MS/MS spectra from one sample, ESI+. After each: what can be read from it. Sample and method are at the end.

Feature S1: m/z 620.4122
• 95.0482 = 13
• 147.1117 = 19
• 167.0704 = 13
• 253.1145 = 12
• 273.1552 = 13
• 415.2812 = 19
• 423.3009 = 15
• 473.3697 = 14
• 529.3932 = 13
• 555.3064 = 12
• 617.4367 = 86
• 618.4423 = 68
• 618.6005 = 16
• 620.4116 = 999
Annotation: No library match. No confident formula. Low-mass fragments fit 147.1117 C6H15N2O2+. tR 7.7 min.

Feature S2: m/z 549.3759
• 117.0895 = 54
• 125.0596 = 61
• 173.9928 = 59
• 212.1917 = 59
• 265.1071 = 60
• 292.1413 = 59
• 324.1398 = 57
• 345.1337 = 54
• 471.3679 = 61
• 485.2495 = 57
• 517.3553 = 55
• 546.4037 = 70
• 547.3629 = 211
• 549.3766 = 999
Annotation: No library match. No confident formula. tR 7.4 min.

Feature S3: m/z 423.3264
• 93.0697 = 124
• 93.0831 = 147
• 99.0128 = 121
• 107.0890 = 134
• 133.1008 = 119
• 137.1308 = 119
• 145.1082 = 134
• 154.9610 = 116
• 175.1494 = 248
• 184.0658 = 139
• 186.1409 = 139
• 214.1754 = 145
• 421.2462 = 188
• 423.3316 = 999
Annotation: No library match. No confident formula. Low-mass fragments fit 133.1008 C10H13+, 93.0697 C7H9+. tR 7.6 min.

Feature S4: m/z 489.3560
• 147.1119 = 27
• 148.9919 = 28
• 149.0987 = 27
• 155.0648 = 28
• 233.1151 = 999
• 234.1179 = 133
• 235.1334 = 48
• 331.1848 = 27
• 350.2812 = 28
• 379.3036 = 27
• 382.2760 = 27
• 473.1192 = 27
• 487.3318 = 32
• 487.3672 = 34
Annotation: Tentative composition C30H49O5+. This scan alone may not settle the call. tR 7.8 min.

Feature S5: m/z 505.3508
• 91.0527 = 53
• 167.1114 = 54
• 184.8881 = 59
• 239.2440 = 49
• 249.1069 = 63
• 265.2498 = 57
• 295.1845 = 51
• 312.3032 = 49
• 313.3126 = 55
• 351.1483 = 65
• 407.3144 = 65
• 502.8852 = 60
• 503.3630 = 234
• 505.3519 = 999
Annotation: Tentative composition C30H49O6+. This scan alone may not settle the call. tR 7.6 min.

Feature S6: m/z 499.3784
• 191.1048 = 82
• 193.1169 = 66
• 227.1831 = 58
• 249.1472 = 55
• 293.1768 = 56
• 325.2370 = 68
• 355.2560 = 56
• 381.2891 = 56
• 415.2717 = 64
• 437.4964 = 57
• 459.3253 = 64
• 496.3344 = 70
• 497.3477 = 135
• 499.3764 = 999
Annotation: Tentative composition C30H52NaO4+. This scan alone may not settle the call. tR 7.5 min.

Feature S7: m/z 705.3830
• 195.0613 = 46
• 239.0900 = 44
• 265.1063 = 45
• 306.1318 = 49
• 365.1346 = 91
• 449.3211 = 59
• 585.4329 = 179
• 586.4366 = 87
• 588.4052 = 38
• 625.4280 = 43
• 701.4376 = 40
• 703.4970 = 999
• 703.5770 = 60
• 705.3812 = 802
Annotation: Tentative composition C36H58NaO12+. This scan alone may not settle the call. tR 7.6 min.

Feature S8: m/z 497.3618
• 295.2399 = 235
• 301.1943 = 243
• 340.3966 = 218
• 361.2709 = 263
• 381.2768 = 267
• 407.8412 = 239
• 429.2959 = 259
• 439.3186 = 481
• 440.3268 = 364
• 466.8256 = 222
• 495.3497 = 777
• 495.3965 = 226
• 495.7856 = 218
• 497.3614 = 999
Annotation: Tentative composition C32H49O4+. Much of the strong signal is not assigned to this ion. tR 7.6 min.

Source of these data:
Study organism: Homo sapiens
Mass spectrometer: maXis
Study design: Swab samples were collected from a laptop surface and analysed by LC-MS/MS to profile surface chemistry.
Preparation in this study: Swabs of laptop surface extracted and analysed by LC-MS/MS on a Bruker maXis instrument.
Setting: laptop surface
Material: laptop surface swab
Study: laptop v3
Tags: Laptop
Accession: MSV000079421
